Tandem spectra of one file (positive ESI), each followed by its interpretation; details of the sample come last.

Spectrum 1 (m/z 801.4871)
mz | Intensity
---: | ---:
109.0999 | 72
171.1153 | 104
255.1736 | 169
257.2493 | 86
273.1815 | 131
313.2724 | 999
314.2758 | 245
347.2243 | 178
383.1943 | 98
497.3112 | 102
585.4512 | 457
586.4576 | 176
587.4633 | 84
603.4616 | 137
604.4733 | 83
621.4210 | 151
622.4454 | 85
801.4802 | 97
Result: Precursor loses C6H12O6 to 621.4210. Formula: undetermined. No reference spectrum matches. Elutes at 529 s.

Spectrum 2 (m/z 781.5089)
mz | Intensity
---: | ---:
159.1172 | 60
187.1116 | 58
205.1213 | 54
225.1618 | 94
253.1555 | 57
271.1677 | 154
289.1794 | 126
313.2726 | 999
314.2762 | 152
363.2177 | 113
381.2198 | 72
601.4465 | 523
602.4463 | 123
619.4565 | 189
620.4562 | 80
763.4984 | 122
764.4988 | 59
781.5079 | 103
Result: Precursor loses H2O to 763.4984, C6H10O5 to 619.4565, C6H12O6 to 601.4465. By mass alone: 159.1172 C12H15+. Formula: undetermined. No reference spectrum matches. Elutes at 573 s.

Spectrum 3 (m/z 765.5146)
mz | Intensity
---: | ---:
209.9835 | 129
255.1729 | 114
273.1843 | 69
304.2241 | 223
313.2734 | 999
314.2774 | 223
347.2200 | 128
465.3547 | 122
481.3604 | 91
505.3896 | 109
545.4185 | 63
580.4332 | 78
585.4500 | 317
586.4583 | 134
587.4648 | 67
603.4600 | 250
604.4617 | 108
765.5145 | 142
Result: Tentative composition C43H73O11+. Confidence 0.79. Elutes at 581 s.
Peak assignments: 255.1729 C18H23O+ | 273.1843 C18H25O2+ | 313.2734 C19H37O3+ | 347.2200 C21H31O4+ | 465.3547 C28H49O5+ | 505.3896 C31H53O5+ | 545.4185 C34H57O5+ | 585.4500 C37H61O5+ | 586.4583 C37H62O5+• | 587.4648 C37H63O5+ | 603.4600 C37H63O6+ | 765.5145 C43H73O11+ precursor

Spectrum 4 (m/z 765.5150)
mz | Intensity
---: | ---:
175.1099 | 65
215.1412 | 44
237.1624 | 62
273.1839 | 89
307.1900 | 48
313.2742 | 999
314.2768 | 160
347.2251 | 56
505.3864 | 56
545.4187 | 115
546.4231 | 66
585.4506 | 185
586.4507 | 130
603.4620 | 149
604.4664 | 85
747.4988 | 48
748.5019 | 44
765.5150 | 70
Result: Tentative composition C43H73O11+. Confidence 0.79. Elutes at 579 s.
Peak assignments: 237.1624 C18H21+ | 273.1839 C18H25O2+ | 307.1900 C18H27O4+ | 313.2742 C19H37O3+ | 505.3864 C31H53O5+ | 545.4187 C34H57O5+ | 585.4506 C37H61O5+ | 603.4620 C37H63O6+ | 747.4988 C43H71O10+ | 765.5150 C43H73O11+ precursor

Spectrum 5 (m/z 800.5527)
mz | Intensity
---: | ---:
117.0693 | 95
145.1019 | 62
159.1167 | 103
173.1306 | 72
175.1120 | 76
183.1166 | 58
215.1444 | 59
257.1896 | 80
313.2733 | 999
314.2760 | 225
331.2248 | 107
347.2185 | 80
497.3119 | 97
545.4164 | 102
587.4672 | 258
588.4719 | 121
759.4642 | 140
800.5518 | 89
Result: Tentative composition C43H78NO12+. Another ion of the same compound would help confirm this. Confidence 0.73. Elutes at 578 s.
Peak assignments: 117.0693 C9H9+ | 145.1019 C11H13+ | 159.1167 C12H15+ | 175.1120 C12H15O+ | 183.1166 C14H15+ | 257.1896 C18H25O+ | 313.2733 C19H37O3+ | 331.2248 C21H31O3+ | 497.3119 C27H45O8+ | 545.4164 C34H57O5+ | 587.4672 C37H63O5+ | 800.5518 C43H78NO12+ precursor

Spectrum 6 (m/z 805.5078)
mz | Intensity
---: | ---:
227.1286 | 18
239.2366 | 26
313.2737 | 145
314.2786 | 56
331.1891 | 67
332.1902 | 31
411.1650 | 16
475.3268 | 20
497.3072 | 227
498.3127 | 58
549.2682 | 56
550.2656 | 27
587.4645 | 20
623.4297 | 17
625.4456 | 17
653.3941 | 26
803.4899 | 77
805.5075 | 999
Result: Formula: undetermined. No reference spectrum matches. Elutes at 554 s.

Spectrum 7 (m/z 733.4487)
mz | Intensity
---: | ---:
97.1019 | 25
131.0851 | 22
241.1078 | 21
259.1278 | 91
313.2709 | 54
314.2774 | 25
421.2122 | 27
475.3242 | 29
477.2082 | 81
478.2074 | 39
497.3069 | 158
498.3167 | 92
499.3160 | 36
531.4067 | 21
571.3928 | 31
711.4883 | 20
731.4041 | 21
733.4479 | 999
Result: Precursor loses C6H10O5 to 571.3928. By mass alone: 131.0851 C10H11+, 97.1019 C7H13+. Formula: undetermined. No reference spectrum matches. Elutes at 523 s.

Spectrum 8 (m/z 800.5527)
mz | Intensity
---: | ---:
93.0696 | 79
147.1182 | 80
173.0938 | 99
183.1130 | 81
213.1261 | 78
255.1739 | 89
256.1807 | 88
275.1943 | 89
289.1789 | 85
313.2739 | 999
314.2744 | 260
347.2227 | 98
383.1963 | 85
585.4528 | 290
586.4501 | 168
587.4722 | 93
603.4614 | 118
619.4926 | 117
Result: By mass alone: 93.0696 C7H9+. Formula: undetermined. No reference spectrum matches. Elutes at 542 s.

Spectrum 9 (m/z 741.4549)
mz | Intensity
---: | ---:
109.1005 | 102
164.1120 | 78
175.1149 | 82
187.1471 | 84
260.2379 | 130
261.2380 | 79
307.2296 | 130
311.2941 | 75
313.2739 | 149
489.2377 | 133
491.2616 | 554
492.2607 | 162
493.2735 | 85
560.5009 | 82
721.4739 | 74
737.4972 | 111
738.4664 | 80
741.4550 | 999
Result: By mass alone: 109.1005 C8H13+. Formula: undetermined. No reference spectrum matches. Elutes at 566 s.

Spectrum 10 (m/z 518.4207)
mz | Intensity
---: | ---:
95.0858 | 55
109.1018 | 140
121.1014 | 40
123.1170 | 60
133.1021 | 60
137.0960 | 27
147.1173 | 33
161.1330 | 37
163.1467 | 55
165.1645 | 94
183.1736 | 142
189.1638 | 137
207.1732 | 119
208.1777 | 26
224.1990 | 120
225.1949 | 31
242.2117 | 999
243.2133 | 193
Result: Tentative composition C32H56NO4+. Confidence 0.65. Elutes at 556 s.
Peak assignments: 95.0858 C7H11+ | 109.1018 C8H13+ | 121.1014 C9H13+ | 123.1170 C9H15+ | 133.1021 C10H13+ | 165.1645 C12H21+ | 183.1736 C12H23O+ | 189.1638 C14H21+ | 207.1732 C14H23O+ | 242.2117 C14H28NO2+

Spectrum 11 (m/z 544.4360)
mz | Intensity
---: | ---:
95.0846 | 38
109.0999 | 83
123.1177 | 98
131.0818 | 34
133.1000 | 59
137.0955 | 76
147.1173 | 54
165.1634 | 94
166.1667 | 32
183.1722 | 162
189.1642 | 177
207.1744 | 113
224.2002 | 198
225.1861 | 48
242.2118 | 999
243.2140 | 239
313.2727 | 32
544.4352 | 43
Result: Tentative composition C34H58NO4+. Confidence 0.51. Elutes at 577 s.
Peak assignments: 123.1177 C9H15+ | 137.0955 C9H13O+ | 147.1173 C11H15+ | 165.1634 C12H21+ | 189.1642 C14H21+ | 207.1744 C14H23O+ | 224.2002 C14H26NO+ | 225.1861 C14H25O2+ | 242.2118 C14H28NO2+ | 544.4352 C34H58NO4+ precursor

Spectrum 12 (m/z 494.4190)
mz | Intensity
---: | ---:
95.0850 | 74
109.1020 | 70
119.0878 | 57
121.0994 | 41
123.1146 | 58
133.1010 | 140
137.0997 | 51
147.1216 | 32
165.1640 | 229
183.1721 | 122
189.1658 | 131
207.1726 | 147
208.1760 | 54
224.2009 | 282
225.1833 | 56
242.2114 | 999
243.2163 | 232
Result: Tentative composition C30H56NO4+. Confidence 0.60. Elutes at 576 s.
Peak assignments: 95.0850 C7H11+ | 109.1020 C8H13+ | 133.1010 C10H13+ | 165.1640 C12H21+ | 224.2009 C14H26NO+ | 225.1833 C14H25O2+ | 242.2114 C14H28NO2+

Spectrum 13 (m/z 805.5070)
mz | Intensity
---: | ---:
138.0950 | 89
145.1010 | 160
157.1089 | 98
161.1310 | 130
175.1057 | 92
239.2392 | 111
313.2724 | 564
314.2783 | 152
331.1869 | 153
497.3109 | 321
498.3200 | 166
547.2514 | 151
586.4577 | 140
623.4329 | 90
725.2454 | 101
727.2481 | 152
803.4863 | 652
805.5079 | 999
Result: Tentative composition C43H74NaO12+. A better scan would help confirm this. Confidence 0.68. Elutes at 564 s.
Peak assignments: 145.1010 C11H13+ | 313.2724 C19H37O3+ | 331.1869 C18H28NaO4+ | 498.3200 C27H46O8+• | 547.2514 C27H40NaO10+ | 623.4329 C32H63O11+ | 805.5079 C43H74NaO12+ precursor

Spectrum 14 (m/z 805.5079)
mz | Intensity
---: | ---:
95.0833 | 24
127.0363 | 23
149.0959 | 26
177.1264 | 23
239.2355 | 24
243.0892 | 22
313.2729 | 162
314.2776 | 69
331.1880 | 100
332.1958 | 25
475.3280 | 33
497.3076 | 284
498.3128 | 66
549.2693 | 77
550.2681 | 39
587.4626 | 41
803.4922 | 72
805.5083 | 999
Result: Formula: undetermined. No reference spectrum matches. Elutes at 553 s.

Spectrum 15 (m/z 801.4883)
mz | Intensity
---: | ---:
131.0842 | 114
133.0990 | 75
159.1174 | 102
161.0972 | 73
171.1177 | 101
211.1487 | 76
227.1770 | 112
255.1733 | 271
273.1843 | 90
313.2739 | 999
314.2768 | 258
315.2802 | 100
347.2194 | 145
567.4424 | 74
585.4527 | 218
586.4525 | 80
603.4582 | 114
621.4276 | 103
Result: Precursor loses C6H12O6 to 621.4276. By mass alone: 171.1177 C13H15+, 159.1174 C12H15+. Formula: undetermined. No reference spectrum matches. Elutes at 531 s.

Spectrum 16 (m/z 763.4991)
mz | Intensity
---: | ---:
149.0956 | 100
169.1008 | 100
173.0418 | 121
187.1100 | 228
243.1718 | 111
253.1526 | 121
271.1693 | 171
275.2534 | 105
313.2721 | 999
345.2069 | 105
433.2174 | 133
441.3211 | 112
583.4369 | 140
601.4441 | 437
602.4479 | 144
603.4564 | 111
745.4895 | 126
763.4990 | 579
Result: Precursor loses H2O to 745.4895, C6H10O5 to 601.4441, C6H12O6 to 583.4369. By mass alone: 169.1008 C13H13+. Formula: undetermined. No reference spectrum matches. Elutes at 573 s.

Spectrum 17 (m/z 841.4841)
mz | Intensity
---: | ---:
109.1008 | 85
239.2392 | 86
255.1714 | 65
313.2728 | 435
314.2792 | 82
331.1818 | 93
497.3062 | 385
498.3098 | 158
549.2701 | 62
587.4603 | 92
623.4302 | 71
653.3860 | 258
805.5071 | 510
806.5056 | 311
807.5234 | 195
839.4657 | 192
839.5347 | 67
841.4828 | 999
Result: Precursor loses HCl to 805.5071. By mass alone: 109.1008 C8H13+. Formula: undetermined. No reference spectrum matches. Elutes at 557 s.

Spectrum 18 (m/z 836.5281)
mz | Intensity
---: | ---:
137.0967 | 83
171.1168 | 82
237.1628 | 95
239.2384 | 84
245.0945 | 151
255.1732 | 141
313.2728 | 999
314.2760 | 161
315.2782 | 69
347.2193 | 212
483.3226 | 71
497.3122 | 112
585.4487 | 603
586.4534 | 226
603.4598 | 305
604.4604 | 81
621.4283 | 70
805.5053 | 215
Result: Tentative composition C42H79NO13P+. Confidence 0.58. Elutes at 527 s.
Peak assignments: 137.0967 C9H13O+ | 171.1168 C13H15+ | 239.2384 C16H31O+ | 313.2728 C19H37O3+ | 347.2193 C21H31O4+ | 483.3226 C27H48O5P+ | 497.3122 C27H45O8+ | 585.4487 C30H66O8P+ | 603.4598 C37H63O6+ | 805.5053 C41H76NO12P+•

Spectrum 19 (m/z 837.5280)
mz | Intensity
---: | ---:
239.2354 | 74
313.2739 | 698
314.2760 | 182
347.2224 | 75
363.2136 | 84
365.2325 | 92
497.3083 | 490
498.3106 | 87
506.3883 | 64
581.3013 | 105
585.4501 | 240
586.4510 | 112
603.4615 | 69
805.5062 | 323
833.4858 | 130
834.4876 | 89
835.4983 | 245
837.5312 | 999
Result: Formula: undetermined. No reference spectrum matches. Elutes at 522 s.

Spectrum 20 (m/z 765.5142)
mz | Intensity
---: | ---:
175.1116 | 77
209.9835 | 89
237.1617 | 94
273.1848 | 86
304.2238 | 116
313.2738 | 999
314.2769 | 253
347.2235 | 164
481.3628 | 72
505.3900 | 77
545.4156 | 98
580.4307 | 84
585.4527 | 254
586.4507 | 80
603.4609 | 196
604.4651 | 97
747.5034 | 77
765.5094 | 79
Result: Tentative composition C43H73O11+. Confidence 0.79. Elutes at 580 s.
Peak assignments: 175.1116 C12H15O+ | 273.1848 C18H25O2+ | 313.2738 C19H37O3+ | 347.2235 C21H31O4+ | 505.3900 C31H53O5+ | 585.4527 C37H61O5+ | 603.4609 C37H63O6+ | 747.5034 C43H71O10+ | 765.5094 C43H73O11+ precursor

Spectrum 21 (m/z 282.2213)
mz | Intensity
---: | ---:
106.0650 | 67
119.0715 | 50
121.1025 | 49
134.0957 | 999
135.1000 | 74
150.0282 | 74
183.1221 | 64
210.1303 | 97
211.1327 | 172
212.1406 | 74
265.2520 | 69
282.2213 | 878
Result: Likely formula C20H27N ([M+H]+, ion C20H28N+). Likely class: Benzene and substituted derivatives. A better scan would help confirm this. Confidence 0.92. Elutes at 508 s.
Peak assignments: 106.0650 C7H8N+ | 134.0957 C9H12N+ | 282.2213 C20H28N+ precursor
Ranked candidates for C20H27N [M+H]+: N-phenyl-4-(2,4,4-trimethylpentan-2-yl)aniline, CC(C)(C)CC(C)(C)c1ccc(Nc2ccccc2)cc1 (29%) | DBDPA, CC(C)(C)c1ccc(Nc2ccc(C(C)(C)C)cc2)cc1 (3%) | other (68%)

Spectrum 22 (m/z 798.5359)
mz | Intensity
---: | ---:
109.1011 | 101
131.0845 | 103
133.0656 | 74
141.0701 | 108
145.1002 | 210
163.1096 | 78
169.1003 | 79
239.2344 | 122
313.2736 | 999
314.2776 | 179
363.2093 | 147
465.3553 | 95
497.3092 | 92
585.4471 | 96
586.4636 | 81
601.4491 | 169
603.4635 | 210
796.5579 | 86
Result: By mass alone: 141.0701 C11H9+, 109.1011 C8H13+. Formula: undetermined. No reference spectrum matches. Elutes at 563 s.

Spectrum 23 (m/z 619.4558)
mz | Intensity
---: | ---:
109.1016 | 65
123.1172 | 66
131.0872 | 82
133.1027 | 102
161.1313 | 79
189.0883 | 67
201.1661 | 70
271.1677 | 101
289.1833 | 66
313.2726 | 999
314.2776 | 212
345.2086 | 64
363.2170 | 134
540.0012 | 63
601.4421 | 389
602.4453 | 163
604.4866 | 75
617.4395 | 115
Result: Precursor loses H2O to 601.4421. By mass alone: 123.1172 C9H15+, 109.1016 C8H13+. Formula: undetermined. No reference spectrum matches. Elutes at 573 s.

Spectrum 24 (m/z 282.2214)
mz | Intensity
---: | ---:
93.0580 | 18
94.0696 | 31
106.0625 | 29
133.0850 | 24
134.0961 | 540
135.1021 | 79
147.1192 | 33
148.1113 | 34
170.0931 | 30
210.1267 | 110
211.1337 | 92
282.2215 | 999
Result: Likely formula C20H27N ([M+H]+, ion C20H28N+). Likely class: Benzene and substituted derivatives. A better scan would help confirm this. Confidence 0.92. Elutes at 509 s.
Peak assignments: 134.0961 C9H12N+ | 148.1113 C10H14N+ | 210.1267 C15H16N+ | 282.2215 C20H28N+ precursor
Ranked candidates for C20H27N [M+H]+: N-phenyl-4-(2,4,4-trimethylpentan-2-yl)aniline, CC(C)(C)CC(C)(C)c1ccc(Nc2ccccc2)cc1 (29%) | DBDPA, CC(C)(C)c1ccc(Nc2ccc(C(C)(C)C)cc2)cc1 (3%) | other (68%)

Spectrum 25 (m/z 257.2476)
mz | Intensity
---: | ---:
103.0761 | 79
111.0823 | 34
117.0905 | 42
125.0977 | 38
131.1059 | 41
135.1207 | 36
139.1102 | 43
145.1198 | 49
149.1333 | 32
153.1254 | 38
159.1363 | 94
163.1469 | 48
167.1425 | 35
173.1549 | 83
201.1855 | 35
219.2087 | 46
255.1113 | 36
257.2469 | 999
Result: Ion formula C16H33O2+; adduct and structure open. A better scan would help confirm this. Elutes at 520 s.

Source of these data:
Organism: Cyanobacteria
Mass spectrometer: maXis
Study design: A library of fractions from cyanobacterial collections was profiled by LC-MS/MS for natural product discovery on plates 32, 33 and 34. Runs are fractions of different collections plus solvent blanks; no experimental groups are compared.
Data set: Cyanobacteria Plate 32 33 34
Keywords: cyanobacterial extracts
MassIVE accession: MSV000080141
